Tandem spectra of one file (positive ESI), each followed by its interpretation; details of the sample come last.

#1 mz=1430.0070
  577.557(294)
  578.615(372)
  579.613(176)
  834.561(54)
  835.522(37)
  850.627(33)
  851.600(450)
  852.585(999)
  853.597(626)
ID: Tentative composition C79H147O17P2+. This ion alone may not settle the call. Some main peaks are unassigned, so the spectrum may be mixed. Retention 1554 s.

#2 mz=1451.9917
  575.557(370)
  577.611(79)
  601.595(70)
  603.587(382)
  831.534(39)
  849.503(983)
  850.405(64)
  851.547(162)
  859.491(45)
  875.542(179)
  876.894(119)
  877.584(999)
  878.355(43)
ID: Tentative composition C79H146NaO17P2+. A better scan would help confirm this. Some main peaks are unassigned, so the spectrum may be mixed. Retention 1529 s.

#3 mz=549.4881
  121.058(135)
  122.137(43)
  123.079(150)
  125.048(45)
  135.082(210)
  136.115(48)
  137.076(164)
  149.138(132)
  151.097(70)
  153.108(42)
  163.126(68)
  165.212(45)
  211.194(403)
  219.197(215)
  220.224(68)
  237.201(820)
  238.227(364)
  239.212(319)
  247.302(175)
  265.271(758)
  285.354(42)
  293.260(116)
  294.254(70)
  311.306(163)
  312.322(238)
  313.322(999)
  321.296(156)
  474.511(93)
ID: Tentative composition C35H65O4+. Some main peaks are unassigned, so the spectrum may be mixed. Retention 1501 s.

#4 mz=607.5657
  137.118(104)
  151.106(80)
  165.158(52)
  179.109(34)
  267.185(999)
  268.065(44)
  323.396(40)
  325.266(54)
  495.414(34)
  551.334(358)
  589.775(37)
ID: The ion is C39H75O4+. A better scan would help confirm this. Retention 1528 s.

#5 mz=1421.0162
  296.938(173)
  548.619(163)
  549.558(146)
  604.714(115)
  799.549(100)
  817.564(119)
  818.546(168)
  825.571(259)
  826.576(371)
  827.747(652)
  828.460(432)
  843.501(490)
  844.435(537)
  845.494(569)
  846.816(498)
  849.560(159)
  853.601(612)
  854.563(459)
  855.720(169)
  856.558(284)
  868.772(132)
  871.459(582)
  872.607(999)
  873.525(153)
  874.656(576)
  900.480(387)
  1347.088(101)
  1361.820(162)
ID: Tentative composition C77H146NO17P2+. The selected precursor is its M+2 isotope peak. Retention 1508 s.

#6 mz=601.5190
  91.054(69) C7H7+
  93.070(250) C7H9+
  95.085(999) C7H11+
  97.101(322) C7H13+
  105.070(77) C8H9+
  107.086(210) C8H11+
  109.101(572) C8H13+
  111.117(118) C8H15+
  113.096(61) C7H13O+
  119.086(102) C9H11+
  121.101(444) C9H13+
  123.117(268) C9H15+
  133.101(160) C10H13+
  135.117(389) C10H15+
  137.133(165) C10H17+
  147.117(148) C11H15+
  149.133(236) C11H17+
  151.148(83) C11H19+
  161.133(113) C12H17+
  163.148(131) C12H19+
  175.148(77) C13H19+
  245.227(64) C18H29+
  247.243(87) C18H31+
  250.253(126)
  251.257(63)
  263.237(130) C18H31O+
  265.253(192) C18H33O+
  601.521(577) C39H69O4+ (precursor)
ID: Likely formula C39H70O5 ([M+H-H2O]+, ion C39H69O4+). (p = 0.83). Retention 1512 s.

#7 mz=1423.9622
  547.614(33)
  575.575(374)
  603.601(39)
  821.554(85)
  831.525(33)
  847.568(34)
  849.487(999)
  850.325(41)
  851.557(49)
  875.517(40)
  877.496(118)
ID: Tentative composition C77H142NaO17P2+. A better scan would help confirm this. Some main peaks are unassigned, so the spectrum may be mixed. Retention 1507 s.

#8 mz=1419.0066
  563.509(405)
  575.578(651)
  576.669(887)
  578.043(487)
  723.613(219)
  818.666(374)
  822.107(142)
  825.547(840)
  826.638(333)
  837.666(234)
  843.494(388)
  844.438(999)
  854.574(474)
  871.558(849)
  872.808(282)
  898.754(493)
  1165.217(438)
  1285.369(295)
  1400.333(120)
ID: Tentative composition C77H146NO17P2+. A better scan would help confirm this. Retention 1515 s.

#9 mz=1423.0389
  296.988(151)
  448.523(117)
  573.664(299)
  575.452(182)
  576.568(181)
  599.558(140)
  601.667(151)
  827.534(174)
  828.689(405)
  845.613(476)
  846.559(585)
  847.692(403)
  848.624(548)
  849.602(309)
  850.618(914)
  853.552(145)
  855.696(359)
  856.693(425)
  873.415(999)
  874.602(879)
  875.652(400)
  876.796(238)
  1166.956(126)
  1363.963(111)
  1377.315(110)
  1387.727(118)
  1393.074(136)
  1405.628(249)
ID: Tentative composition C77H150NO17P2+. Some main peaks are unassigned, so the spectrum may be mixed. Retention 1550 s.

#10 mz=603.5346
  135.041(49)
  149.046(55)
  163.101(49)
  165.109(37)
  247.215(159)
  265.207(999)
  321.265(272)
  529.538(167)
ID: Tentative composition C39H71O4+. Some main peaks are unassigned, so the spectrum may be mixed. Retention 1526 s.

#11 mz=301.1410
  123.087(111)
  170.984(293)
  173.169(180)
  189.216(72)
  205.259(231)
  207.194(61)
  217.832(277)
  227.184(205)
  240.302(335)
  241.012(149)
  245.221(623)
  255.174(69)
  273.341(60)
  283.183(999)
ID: Tentative composition C16H22NaO4+. A better scan would help confirm this. Some main peaks are unassigned, so the spectrum may be mixed. Retention 1536 s.

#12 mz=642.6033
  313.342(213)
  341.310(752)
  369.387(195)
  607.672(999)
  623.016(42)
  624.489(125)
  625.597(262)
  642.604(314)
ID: Tentative composition C39H80NO5+. Some main peaks are unassigned, so the spectrum may be mixed. Retention 1521 s.

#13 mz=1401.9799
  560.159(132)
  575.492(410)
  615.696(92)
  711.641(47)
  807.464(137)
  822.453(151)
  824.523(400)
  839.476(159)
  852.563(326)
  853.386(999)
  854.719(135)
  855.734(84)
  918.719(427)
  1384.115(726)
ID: Tentative composition C77H143O17P2+. This ion alone may not settle the call. Some main peaks are unassigned, so the spectrum may be mixed. Retention 1514 s.

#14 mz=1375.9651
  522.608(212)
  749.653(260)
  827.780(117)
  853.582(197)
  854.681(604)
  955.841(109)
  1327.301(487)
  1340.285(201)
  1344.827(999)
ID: Tentative composition C75H141O17P2+. This ion alone may not settle the call. Retention 1507 s.

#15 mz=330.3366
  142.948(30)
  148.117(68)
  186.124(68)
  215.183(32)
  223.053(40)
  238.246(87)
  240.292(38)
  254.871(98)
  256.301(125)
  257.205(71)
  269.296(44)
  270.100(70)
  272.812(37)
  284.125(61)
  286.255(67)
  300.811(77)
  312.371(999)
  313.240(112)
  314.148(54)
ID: Tentative composition C20H44NO2+. Some main peaks are unassigned, so the spectrum may be mixed. Retention 1555 s.

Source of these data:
Organism: Homo sapiens
Acquired on: LTQ Orbitrap Velos
Sample metadata: method: positive ion mode lipidomics, LC-MS/MS; dose: 30 uM; time: 72 h; strain: Huh7 cell line; material: cultured cells (lipid extract)
Dataset: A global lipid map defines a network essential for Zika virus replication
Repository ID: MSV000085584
